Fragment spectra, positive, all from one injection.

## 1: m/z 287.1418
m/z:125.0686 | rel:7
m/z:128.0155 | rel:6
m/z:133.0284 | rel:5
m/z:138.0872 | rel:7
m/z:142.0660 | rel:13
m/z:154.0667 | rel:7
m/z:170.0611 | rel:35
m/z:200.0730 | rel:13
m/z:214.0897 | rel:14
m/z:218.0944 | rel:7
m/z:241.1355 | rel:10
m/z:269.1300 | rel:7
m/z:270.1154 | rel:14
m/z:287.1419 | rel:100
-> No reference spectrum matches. No confident formula. Mass differences fit H2O to 269.1300, CH2O2 to 241.1355. RT 206 s.

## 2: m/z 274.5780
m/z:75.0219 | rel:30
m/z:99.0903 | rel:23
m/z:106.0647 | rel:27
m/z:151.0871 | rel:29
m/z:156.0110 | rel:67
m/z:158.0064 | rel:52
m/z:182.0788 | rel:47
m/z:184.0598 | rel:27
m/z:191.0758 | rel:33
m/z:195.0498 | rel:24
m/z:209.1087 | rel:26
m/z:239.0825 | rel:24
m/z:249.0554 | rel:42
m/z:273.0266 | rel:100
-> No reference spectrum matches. No confident formula. RT 168 s.

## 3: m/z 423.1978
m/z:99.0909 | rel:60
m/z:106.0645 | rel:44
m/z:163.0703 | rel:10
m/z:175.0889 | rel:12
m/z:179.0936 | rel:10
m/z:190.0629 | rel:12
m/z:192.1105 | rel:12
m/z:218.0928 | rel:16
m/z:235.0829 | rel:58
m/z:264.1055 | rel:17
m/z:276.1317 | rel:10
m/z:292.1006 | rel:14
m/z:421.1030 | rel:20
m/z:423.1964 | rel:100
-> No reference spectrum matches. No confident formula. Mass differences fit C12H20O10 to 99.0909. Fragments with one fitting formula: 106.0645 C7H8N+, 99.0909 C5H11N2+. RT 139 s.

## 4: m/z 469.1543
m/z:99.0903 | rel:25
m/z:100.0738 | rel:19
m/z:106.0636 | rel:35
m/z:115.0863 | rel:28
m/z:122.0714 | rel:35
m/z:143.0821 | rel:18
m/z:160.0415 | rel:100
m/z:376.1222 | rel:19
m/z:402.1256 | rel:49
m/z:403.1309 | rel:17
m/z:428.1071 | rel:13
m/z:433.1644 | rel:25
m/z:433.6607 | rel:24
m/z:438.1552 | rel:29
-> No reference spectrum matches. No confident formula. Fragments with one fitting formula: 115.0863 C5H11N2O+, 99.0903 C5H11N2+. RT 183 s.

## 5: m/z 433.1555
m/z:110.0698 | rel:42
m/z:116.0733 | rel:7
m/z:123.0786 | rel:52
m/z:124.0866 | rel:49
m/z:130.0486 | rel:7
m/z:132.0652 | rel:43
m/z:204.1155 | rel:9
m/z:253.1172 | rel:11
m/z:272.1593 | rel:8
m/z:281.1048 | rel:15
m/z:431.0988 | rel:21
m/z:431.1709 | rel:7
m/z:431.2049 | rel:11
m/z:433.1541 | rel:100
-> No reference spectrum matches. No confident formula. Fragments with one fitting formula: 132.0652 C5H10NO3+, 130.0486 C5H8NO3+. RT 142 s.

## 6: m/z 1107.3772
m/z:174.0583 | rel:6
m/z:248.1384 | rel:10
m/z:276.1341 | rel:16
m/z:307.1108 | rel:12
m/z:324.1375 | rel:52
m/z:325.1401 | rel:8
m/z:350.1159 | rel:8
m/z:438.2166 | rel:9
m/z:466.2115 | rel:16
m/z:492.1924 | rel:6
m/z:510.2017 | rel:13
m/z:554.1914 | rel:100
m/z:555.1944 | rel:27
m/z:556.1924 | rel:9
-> Ion formula probably C46H63N10O18S2+. This ion alone may not settle the call. Some main peaks are unassigned, so the spectrum may be mixed. RT 165 s.

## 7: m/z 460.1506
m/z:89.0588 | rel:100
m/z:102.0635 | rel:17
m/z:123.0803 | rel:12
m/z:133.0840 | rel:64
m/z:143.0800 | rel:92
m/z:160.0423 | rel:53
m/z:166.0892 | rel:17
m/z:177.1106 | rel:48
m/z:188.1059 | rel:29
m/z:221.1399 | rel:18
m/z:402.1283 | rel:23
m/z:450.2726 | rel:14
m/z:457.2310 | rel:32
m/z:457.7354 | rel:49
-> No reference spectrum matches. No confident formula. Fragments with one fitting formula: 143.0800 C6H11N2O2+, 123.0803 C8H11O+, 89.0588 C4H9O2+. RT 210 s.

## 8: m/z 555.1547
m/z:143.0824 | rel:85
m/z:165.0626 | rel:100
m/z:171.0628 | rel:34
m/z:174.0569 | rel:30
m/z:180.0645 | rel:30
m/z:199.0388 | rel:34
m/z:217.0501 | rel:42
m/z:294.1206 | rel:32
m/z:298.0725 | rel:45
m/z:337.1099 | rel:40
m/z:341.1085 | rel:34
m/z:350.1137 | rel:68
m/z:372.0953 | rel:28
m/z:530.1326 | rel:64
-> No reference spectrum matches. No confident formula. RT 201 s.

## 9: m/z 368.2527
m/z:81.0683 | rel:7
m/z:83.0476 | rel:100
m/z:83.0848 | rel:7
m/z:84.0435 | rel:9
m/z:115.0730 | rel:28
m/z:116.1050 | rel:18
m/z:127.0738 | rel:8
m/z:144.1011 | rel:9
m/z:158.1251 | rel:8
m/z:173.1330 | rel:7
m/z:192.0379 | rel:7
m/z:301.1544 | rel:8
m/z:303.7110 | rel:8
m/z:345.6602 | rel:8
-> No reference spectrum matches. No confident formula. Fragments with one fitting formula: 84.0435 C4H6NO+, 83.0848 C6H11+. RT 225 s.

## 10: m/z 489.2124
m/z:103.0375 | rel:100 | ann:C4H7O3+
m/z:104.0442 | rel:10
m/z:133.0865 | rel:17
m/z:147.0659 | rel:27
m/z:161.0590 | rel:14 | ann:C10H9O2+
m/z:163.0987 | rel:12
m/z:207.1227 | rel:10 | ann:C9H19O5+
m/z:235.1132 | rel:23
m/z:323.1614 | rel:14 | ann:C21H23O3+
m/z:407.1898 | rel:13
m/z:443.2055 | rel:30 | ann:C25H31O7+ (CH2O2 lost)
m/z:444.2043 | rel:12
m/z:487.2415 | rel:14
m/z:489.2181 | rel:25
-> Ion formula probably C26H33O9+. Confidence 0.79. RT 179 s.

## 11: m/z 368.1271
m/z:106.0650 | rel:28 | ann:C7H8N+
m/z:134.0590 | rel:9 | ann:C8H8NO+
m/z:147.0928 | rel:13
m/z:160.0412 | rel:34 | ann:C6H10NO2S+
m/z:174.0569 | rel:20 | ann:C7H12NO2S+
m/z:175.0874 | rel:28
m/z:189.0660 | rel:12 | ann:C10H9N2O2+
m/z:191.0853 | rel:16 | ann:C15H11+
m/z:261.1045 | rel:10 | ann:C14H17N2OS+
m/z:279.1140 | rel:14 | ann:C14H19N2O2S+ (C2H3NO3 lost)
m/z:307.1095 | rel:37 | ann:C15H19N2O3S+ (CH3NO2 lost)
m/z:324.1373 | rel:100 | ann:C15H22N3O3S+ (CO2 lost)
m/z:325.1402 | rel:19
m/z:326.1418 | rel:9
-> Tentatively CC1(C)SC(C(NC(=O)C(N)c2ccccc2)C(=O)O)NC1C(=O)O or a related isomer (C16H21N3O5S, [M+H]+). Confidence 0.50. RT 141 s.
Structure candidates for C16H21N3O5S [M+H]+, most likely first: CC1(C)SC(C(NC(=O)C(N)c2ccccc2)C(=O)O)NC1C(=O)O: 0.50; none of these: 0.50

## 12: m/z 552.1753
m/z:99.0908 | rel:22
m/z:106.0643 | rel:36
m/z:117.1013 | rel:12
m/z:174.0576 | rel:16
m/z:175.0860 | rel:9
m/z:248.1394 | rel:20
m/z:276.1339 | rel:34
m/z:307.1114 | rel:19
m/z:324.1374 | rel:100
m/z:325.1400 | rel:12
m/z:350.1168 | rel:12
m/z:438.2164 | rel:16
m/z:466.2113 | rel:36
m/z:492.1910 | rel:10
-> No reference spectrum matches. No confident formula. Fragments with one fitting formula: 117.1013 C5H13N2O+, 106.0643 C7H8N+, 99.0908 C5H11N2+. RT 168 s.

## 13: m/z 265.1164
m/z:84.0803 | rel:6 | ann:C5H10N+
m/z:101.0689 | rel:6
m/z:120.0801 | rel:7 | ann:C8H10N+
m/z:123.0790 | rel:19 | ann:C8H11O+
m/z:130.0505 | rel:100 | ann:C6H7N2Na+•
m/z:131.0475 | rel:9 | ann:C9H7O+
m/z:147.0770 | rel:23 | ann:C8H12NaO+
m/z:192.0670 | rel:6
m/z:218.0560 | rel:9
m/z:219.0858 | rel:7
m/z:246.1010 | rel:9
m/z:247.1100 | rel:17
m/z:248.0929 | rel:9
m/z:265.1128 | rel:65 | ann:precursor
-> Ion formula probably C11H18N2NaO4+. Confidence 0.55. RT 151 s.

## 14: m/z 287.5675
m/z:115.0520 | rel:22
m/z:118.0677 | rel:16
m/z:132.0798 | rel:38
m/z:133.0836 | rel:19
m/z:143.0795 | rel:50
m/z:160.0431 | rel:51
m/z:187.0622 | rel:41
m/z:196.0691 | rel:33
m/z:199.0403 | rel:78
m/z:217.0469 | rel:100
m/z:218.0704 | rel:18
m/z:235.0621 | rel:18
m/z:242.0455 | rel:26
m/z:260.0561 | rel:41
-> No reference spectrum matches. No confident formula. RT 202 s.

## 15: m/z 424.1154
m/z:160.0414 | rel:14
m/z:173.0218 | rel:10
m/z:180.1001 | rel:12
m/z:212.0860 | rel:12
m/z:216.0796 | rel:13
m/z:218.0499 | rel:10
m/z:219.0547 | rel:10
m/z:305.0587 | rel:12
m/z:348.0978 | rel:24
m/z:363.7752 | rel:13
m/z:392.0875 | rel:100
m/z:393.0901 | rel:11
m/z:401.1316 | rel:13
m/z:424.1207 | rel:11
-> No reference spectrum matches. No confident formula. Mass differences fit CH4O to 392.0875. RT 213 s.

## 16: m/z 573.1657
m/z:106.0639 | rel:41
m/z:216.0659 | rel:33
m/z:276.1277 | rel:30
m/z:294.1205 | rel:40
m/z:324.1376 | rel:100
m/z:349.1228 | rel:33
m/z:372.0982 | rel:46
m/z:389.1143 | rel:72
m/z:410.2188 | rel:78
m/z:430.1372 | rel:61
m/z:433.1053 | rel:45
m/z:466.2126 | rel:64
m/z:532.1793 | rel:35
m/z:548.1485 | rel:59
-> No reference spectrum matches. No confident formula. Fragments with one fitting formula: 106.0639 C7H8N+. RT 166 s.

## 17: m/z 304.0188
m/z:113.0132 | rel:5
m/z:115.0795 | rel:3
m/z:134.0381 | rel:4
m/z:136.0203 | rel:79 | ann:C7H6NS+
m/z:137.0233 | rel:12
m/z:138.0194 | rel:4
m/z:141.0089 | rel:22 | ann:C7H6ClO+
m/z:143.0095 | rel:3
m/z:169.0039 | rel:29 | ann:C8H6ClO2+
m/z:170.0079 | rel:3
m/z:171.0027 | rel:5
m/z:238.0778 | rel:3
m/z:281.0457 | rel:2
m/z:304.0188 | rel:100 | ann:precursor
-> Ion formula probably C15H11ClNO2S+. Confidence 0.83. RT 181 s.
Structure candidates for C15H11ClNO2S [M]+, most likely first: O=C(O)C(c1ccccc1Cl)[n+]1ccc2sccc2c1: 0.14; none of these: 0.86

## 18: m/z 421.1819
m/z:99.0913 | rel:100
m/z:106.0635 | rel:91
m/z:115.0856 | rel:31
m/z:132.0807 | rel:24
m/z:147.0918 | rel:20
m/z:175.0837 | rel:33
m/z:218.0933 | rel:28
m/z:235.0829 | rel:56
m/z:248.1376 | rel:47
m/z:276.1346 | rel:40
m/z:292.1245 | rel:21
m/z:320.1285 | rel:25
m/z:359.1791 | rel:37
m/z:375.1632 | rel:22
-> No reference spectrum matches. No confident formula. Fragments with one fitting formula: 132.0807 C9H10N+, 115.0856 C5H11N2O+, 99.0913 C5H11N2+. RT 137 s.

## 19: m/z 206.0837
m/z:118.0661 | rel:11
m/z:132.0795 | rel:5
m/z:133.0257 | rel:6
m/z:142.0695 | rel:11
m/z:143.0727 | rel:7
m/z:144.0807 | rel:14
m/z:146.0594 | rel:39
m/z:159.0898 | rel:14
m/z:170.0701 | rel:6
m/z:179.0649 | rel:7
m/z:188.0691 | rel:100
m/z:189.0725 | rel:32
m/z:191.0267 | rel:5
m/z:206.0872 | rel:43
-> Ion formula probably C8H16NO3S+. A better scan would help confirm this. Some main peaks are unassigned, so the spectrum may be mixed. RT 131 s.

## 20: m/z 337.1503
m/z:99.0902 | rel:55 | ann:C5H11N2+
m/z:106.0645 | rel:100 | ann:C7H8N+
m/z:107.0676 | rel:17
m/z:115.0844 | rel:23
m/z:117.1009 | rel:20 | ann:C5H13N2O+
m/z:134.0565 | rel:37
m/z:143.0794 | rel:21
m/z:151.0833 | rel:81
m/z:248.1376 | rel:28 | ann:C13H18N3O2+ (C2H3NO3 lost)
m/z:275.1514 | rel:46
m/z:276.1345 | rel:14 | ann:C14H18N3O3+ (CH3NO2 lost)
m/z:291.0729 | rel:41
m/z:292.1302 | rel:16
m/z:320.1239 | rel:12 | ann:C15H18N3O5+ (NH3 lost)
-> Ion formula probably C15H21N4O5+. Confidence 0.68. RT 139 s.

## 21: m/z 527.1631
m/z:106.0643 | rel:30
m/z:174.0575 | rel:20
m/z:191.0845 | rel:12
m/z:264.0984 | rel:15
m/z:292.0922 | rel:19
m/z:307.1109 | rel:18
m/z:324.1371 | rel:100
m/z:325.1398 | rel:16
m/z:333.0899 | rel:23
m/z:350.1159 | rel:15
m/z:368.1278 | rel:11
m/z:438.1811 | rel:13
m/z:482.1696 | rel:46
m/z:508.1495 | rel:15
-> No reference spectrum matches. No confident formula. Fragments with one fitting formula: 106.0643 C7H8N+. RT 160 s.

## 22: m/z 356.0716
m/z:125.0147 | rel:11 | ann:C7H6Cl+
m/z:141.0089 | rel:10 | ann:C7H6ClO+
m/z:142.0204 | rel:5
m/z:152.0264 | rel:28 | ann:C8H7ClN+
m/z:169.0041 | rel:44 | ann:C8H6ClO2+
m/z:170.0099 | rel:9
m/z:170.0351 | rel:13 | ann:C8H9ClNO+
m/z:171.0002 | rel:11
m/z:172.0372 | rel:6 | ann:C4H11ClNO4+
m/z:198.0297 | rel:100 | ann:C9H9ClNO2+
m/z:199.0353 | rel:5
m/z:200.0291 | rel:22 | ann:C9H11ClNS+
m/z:214.1080 | rel:12
m/z:356.0732 | rel:8 | ann:precursor
-> Ion formula probably C16H19ClNO4S+. Confidence 0.72. RT 175 s.

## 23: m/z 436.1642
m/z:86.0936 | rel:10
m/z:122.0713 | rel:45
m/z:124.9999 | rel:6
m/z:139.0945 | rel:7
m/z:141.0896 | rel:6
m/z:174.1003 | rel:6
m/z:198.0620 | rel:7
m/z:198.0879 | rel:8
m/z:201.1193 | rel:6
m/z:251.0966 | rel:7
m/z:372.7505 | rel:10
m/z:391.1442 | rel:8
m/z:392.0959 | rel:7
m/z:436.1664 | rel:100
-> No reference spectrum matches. No confident formula. RT 138 s.

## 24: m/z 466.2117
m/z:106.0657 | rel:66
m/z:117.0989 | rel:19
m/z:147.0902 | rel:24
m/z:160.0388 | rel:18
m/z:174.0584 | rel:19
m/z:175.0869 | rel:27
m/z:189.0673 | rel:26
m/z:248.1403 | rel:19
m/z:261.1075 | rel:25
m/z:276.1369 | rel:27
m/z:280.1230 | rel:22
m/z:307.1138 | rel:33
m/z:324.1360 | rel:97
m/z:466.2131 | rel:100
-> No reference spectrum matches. No confident formula. Fragments with one fitting formula: 147.0902 C9H11N2+. RT 167 s.

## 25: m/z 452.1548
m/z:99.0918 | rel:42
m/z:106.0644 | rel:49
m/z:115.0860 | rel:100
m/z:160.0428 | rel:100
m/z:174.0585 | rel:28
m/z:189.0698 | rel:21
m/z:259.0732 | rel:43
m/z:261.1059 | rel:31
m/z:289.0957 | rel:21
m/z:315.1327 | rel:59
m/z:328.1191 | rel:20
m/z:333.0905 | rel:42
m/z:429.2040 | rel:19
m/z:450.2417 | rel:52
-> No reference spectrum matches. No confident formula. Fragments with one fitting formula: 115.0860 C5H11N2O+, 106.0644 C7H8N+, 99.0918 C5H11N2+. RT 207 s.

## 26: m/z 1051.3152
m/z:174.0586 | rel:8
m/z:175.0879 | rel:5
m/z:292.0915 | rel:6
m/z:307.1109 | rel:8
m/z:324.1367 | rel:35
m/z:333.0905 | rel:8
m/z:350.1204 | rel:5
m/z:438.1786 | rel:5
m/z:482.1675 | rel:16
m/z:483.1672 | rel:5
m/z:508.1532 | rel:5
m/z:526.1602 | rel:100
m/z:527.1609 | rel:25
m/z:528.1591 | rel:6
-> Ion formula probably C42H55N10O18S2+. Some main peaks are unassigned, so the spectrum may be mixed. RT 162 s.

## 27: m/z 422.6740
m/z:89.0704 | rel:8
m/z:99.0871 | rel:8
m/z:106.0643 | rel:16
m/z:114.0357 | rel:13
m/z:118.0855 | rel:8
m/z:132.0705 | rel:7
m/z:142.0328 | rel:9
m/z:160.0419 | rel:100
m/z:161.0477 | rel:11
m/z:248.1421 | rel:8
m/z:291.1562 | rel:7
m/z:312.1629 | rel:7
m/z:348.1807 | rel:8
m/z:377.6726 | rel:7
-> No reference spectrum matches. No confident formula. Fragments with one fitting formula: 118.0855 C5H12NO2+, 106.0643 C7H8N+, 89.0704 C3H9N2O+. RT 151 s.

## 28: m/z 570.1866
m/z:106.0640 | rel:38 | ann:C7H8N+
m/z:115.0860 | rel:25 | ann:C5H11N2O+
m/z:133.0957 | rel:16 | ann:C5H13N2O2+
m/z:264.1325 | rel:18 | ann:C13H18N3O3+
m/z:292.1293 | rel:39
m/z:307.1133 | rel:16
m/z:324.1376 | rel:100
m/z:325.1393 | rel:19
m/z:336.1180 | rel:16
m/z:454.2126 | rel:14 | ann:C20H32N5O5S+
m/z:482.2062 | rel:43 | ann:C21H32N5O6S+ (C2O4 lost)
m/z:508.1800 | rel:15
m/z:526.1975 | rel:15 | ann:C22H32N5O8S+ (CO2 lost)
m/z:570.1872 | rel:27 | ann:precursor
-> Ion formula probably C23H32N5O10S+. Confidence 0.63. RT 156 s.

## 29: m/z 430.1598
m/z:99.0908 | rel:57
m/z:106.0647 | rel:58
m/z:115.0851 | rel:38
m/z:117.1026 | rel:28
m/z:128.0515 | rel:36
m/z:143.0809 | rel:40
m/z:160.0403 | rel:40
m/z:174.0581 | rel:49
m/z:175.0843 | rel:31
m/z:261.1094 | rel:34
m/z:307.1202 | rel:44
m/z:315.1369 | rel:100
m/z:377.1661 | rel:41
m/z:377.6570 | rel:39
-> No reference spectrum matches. No confident formula. Fragments with one fitting formula: 117.1026 C5H13N2O+, 115.0851 C5H11N2O+, 106.0647 C7H8N+, 99.0908 C5H11N2+. RT 211 s.

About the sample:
Source: Homo sapiens
Instrument: maXis
Study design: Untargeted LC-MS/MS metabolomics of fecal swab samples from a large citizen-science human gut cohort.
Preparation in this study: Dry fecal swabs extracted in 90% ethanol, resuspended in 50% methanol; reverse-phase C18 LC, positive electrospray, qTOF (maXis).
Material: feces
Extract: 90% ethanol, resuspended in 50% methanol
Clinical group: unhealthy (not otherwise specified)
Data set: AmericanGut3K dataset
Accession: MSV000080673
